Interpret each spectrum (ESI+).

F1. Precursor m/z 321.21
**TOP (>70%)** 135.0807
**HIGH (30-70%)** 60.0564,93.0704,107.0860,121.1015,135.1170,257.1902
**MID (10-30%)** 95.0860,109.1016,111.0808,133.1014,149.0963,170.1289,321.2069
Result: Low-mass fragments fit 109.1016 C8H13+, 107.0860 C8H11+, 95.0860 C7H11+, 93.0704 C7H9+. No confident formula. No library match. Observed at 260 s.

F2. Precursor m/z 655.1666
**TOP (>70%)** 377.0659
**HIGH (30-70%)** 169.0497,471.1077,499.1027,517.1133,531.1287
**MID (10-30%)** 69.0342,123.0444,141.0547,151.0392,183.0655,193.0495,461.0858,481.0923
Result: Low-mass fragments fit 69.0342 C4H5O+. No confident formula. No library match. Observed at 254 s.

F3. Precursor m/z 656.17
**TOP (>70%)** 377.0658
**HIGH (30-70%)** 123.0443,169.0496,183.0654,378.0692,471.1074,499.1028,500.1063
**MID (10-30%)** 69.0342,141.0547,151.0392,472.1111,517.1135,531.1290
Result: C32H31O15+; most likely C32H30O15 as [M+H]+. No structure assigned. What was isolated is the M+1 isotope of that ion. Estimated probability 0.88. Observed at 255 s.

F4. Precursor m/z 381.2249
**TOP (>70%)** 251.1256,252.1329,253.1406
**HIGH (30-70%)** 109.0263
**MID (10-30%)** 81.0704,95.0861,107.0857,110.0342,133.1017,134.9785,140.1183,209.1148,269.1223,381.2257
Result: Low-mass fragments fit 110.0342 C4H4N3O+, 107.0857 C8H11+, 95.0861 C7H11+, 81.0704 C6H9+. No confident formula. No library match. Observed at 267 s.

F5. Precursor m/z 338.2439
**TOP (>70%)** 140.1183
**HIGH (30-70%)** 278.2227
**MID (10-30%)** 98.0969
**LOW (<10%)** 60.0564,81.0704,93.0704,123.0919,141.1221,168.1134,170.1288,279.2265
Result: Low-mass fragments fit 98.0969 C6H12N+, 93.0704 C7H9+, 81.0704 C6H9+. No confident formula. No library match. Observed at 265 s.

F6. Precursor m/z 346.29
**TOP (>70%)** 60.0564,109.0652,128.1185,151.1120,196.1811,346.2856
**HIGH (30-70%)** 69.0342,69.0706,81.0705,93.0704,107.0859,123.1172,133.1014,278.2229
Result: Low-mass fragments fit 107.0859 C8H11+, 93.0704 C7H9+, 81.0705 C6H9+, 69.0706 C5H9+, 69.0342 C4H5O+. No confident formula. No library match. Observed at 260 s.

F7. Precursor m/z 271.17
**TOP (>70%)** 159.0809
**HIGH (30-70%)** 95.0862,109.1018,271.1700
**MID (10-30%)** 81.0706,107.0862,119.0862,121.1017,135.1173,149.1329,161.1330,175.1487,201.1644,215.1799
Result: Low-mass fragments fit 119.0862 C9H11+, 109.1018 C8H13+, 107.0862 C8H11+, 95.0862 C7H11+, 81.0706 C6H9+. No confident formula. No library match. Observed at 260 s.

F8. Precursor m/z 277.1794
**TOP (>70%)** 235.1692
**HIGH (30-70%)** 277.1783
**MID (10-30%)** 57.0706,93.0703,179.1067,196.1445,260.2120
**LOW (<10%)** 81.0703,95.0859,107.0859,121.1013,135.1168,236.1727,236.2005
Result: Low-mass fragments fit 107.0859 C8H11+, 95.0859 C7H11+, 93.0703 C7H9+, 81.0703 C6H9+, 57.0706 C4H9+. No confident formula. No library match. Observed at 263 s.

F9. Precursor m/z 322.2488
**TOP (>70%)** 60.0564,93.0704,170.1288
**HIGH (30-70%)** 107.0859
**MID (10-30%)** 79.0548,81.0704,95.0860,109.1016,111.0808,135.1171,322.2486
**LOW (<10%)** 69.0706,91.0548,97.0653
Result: Low-mass fragments fit 109.1016 C8H13+, 107.0859 C8H11+, 95.0860 C7H11+, 93.0704 C7H9+, 91.0548 C7H7+, 81.0704 C6H9+, 79.0548 C6H7+, 69.0706 C5H9+. No confident formula. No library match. Observed at 259 s.

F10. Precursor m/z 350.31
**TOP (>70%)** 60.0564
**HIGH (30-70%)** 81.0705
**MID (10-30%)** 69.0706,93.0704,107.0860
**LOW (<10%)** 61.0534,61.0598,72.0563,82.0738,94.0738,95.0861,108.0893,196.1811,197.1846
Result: Low-mass fragments fit 107.0860 C8H11+, 95.0861 C7H11+, 93.0704 C7H9+, 81.0705 C6H9+, 69.0706 C5H9+. No confident formula. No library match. Observed at 260 s.

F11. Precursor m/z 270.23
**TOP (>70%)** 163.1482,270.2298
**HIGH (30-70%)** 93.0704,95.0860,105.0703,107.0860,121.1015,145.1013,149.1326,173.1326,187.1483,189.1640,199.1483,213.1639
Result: No confident formula. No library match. Observed at 267 s.

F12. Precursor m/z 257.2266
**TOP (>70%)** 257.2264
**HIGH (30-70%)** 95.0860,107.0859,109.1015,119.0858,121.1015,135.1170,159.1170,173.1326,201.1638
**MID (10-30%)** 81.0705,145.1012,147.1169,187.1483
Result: Low-mass fragments fit 173.1326 C13H17+, 119.0858 C9H11+, 109.1015 C8H13+, 107.0859 C8H11+, 95.0860 C7H11+, 81.0705 C6H9+. No confident formula. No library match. Observed at 262 s.

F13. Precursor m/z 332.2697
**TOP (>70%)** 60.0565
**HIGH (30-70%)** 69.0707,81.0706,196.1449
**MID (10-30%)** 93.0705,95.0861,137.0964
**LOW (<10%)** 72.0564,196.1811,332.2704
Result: Low-mass fragments fit 95.0861 C7H11+, 93.0705 C7H9+, 81.0706 C6H9+, 69.0707 C5H9+. No confident formula. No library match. Observed at 262 s.

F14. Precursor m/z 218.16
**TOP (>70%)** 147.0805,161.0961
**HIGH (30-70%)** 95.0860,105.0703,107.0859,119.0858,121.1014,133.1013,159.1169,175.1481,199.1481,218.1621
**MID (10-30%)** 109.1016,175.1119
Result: No confident formula. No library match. Observed at 254 s.

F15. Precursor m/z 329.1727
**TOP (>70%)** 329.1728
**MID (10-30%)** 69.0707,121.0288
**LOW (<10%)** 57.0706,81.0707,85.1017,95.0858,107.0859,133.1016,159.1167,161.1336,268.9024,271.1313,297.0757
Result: Low-mass fragments fit 107.0859 C8H11+, 95.0858 C7H11+, 85.1017 C6H13+, 81.0707 C6H9+, 69.0707 C5H9+, 57.0706 C4H9+. No confident formula. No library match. Observed at 258 s.

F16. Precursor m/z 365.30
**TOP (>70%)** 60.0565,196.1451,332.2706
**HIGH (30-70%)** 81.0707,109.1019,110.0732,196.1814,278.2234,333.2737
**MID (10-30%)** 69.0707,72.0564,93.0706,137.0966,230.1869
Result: Low-mass fragments fit 109.1019 C8H13+, 93.0706 C7H9+, 81.0707 C6H9+, 69.0707 C5H9+. No confident formula. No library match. Observed at 260 s.

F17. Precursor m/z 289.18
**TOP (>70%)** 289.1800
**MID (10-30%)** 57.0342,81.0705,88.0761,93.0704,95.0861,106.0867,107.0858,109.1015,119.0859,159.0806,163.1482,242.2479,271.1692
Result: Low-mass fragments fit 163.1482 C12H19+, 119.0859 C9H11+, 109.1015 C8H13+, 107.0858 C8H11+, 95.0861 C7H11+, 93.0704 C7H9+, 88.0761 C4H10NO+, 81.0705 C6H9+, 57.0342 C3H5O+. No confident formula. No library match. Observed at 261 s.

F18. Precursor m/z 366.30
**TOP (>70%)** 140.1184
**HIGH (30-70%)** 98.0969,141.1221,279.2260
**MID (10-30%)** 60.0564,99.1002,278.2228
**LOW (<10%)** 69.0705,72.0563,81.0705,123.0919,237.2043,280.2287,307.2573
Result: Low-mass fragments fit 123.0919 C7H11N2+, 98.0969 C6H12N+, 81.0705 C6H9+. No confident formula. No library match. Observed at 265 s.

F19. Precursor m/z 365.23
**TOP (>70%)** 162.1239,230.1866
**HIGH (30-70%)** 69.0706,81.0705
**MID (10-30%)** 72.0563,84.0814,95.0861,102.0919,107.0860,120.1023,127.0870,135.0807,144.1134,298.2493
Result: Low-mass fragments fit 162.1239 C6H16N3O2+, 120.1023 C5H14NO2+, 107.0860 C8H11+, 95.0861 C7H11+, 84.0814 C5H10N+, 81.0705 C6H9+, 69.0706 C5H9+. No confident formula. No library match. Observed at 259 s.

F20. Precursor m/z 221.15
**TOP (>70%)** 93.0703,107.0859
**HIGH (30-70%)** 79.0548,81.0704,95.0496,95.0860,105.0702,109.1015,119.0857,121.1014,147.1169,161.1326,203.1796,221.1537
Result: Low-mass fragments fit 109.1015 C8H13+, 95.0860 C7H11+, 81.0704 C6H9+. No confident formula. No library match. Observed at 251 s.

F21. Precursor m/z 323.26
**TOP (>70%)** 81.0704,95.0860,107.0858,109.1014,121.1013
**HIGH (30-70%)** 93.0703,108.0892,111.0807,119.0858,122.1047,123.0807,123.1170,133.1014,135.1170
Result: Low-mass fragments fit 119.0858 C9H11+, 109.1014 C8H13+, 107.0858 C8H11+, 95.0860 C7H11+, 93.0703 C7H9+, 81.0704 C6H9+. No confident formula. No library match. Observed at 250 s.

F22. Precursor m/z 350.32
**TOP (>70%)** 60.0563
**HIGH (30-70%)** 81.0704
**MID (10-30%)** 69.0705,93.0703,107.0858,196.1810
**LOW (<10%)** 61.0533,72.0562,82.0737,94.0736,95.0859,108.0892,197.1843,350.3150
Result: Low-mass fragments fit 107.0858 C8H11+, 95.0859 C7H11+, 93.0703 C7H9+, 81.0704 C6H9+, 69.0705 C5H9+. No confident formula. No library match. Observed at 258 s.

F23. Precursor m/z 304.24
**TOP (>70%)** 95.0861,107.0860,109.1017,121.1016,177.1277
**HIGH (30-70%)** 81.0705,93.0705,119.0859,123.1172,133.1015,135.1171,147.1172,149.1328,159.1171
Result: Low-mass fragments fit 119.0859 C9H11+, 109.1017 C8H13+, 107.0860 C8H11+, 95.0861 C7H11+, 93.0705 C7H9+, 81.0705 C6H9+. No confident formula. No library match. Observed at 262 s.

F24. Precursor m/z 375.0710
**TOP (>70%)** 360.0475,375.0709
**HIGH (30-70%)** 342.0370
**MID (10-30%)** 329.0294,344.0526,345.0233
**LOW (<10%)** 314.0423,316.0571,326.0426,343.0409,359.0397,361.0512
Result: No confident formula. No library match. Observed at 263 s.

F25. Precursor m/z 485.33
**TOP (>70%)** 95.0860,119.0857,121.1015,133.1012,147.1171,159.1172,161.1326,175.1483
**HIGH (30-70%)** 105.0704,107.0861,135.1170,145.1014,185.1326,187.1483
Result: Low-mass fragments fit 119.0857 C9H11+, 107.0861 C8H11+, 105.0704 C8H9+, 95.0860 C7H11+. No confident formula. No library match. Observed at 261 s.

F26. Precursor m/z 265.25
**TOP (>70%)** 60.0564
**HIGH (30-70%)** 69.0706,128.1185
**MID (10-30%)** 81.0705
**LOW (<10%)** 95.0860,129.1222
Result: No confident formula. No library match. Observed at 252 s.

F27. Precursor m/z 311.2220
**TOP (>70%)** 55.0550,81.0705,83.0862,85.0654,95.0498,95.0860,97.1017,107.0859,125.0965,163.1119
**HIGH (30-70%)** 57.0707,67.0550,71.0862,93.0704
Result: Low-mass fragments fit 107.0859 C8H11+, 97.1017 C7H13+, 95.0860 C7H11+, 93.0704 C7H9+, 85.0654 C5H9O+, 83.0862 C6H11+, 81.0705 C6H9+, 71.0862 C5H11+, 67.0550 C5H7+, 57.0707 C4H9+, 55.0550 C4H7+. No confident formula. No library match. Observed at 266 s.

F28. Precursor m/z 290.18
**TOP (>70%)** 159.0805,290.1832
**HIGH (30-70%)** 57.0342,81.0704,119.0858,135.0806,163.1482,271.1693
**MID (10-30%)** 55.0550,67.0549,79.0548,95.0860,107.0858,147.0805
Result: Low-mass fragments fit 95.0860 C7H11+, 81.0704 C6H9+, 79.0548 C6H7+, 67.0549 C5H7+, 57.0342 C3H5O+, 55.0550 C4H7+. No confident formula. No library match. Observed at 259 s.

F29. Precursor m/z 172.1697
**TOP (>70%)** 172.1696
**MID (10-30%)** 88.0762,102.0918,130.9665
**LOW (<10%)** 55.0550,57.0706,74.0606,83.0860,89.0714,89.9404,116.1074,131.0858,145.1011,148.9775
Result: Low-mass fragments fit 88.0762 C4H10NO+, 83.0860 C6H11+, 74.0606 C3H8NO+, 57.0706 C4H9+, 55.0550 C4H7+. No confident formula. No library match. Observed at 264 s.

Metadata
Organism or sample type: Euphorbiaceae
Mass spectrometer: Q-Exactive Plus
Preparation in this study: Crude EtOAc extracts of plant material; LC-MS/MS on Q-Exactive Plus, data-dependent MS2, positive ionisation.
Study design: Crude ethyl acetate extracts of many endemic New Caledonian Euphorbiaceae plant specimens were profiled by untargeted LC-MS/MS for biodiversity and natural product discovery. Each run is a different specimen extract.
Extract: ethyl acetate
Method: Q-Exactive Plus, ddMS2, positive mode
Setting: New Caledonia
Material: plant crude extract
Data set: New Caledonian Euphorbiaceae part2
MassIVE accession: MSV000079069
